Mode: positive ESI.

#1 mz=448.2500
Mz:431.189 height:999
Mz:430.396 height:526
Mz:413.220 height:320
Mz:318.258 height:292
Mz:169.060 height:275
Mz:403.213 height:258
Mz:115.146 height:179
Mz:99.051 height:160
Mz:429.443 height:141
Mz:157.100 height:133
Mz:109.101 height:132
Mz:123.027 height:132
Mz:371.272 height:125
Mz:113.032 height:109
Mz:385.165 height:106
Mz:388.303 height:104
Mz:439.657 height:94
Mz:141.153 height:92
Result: By mass alone: 109.101 C8H13+. Retention 11.6 min.

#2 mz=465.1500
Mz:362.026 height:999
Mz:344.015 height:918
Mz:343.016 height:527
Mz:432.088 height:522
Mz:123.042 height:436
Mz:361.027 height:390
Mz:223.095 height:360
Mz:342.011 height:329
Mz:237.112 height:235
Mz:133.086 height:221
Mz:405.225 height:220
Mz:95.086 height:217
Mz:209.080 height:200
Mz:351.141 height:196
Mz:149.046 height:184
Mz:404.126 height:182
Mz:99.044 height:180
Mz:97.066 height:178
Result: By mass alone: 133.086 C6H13O3+, 97.066 C6H9O+, 95.086 C7H11+. Retention 16.4 min.

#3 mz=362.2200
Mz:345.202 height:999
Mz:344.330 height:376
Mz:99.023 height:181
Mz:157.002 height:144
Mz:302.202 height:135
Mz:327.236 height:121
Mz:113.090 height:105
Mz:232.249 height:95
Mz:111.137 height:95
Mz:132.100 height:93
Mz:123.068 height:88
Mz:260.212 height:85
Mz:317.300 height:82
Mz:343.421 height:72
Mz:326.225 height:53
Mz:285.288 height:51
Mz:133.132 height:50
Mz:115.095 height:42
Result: Ion formula C17H32NO7+; adduct and structure open. A better scan would help confirm this. Retention 19.3 min.

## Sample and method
Mass spectrometer: LTQ Velos ETD
Run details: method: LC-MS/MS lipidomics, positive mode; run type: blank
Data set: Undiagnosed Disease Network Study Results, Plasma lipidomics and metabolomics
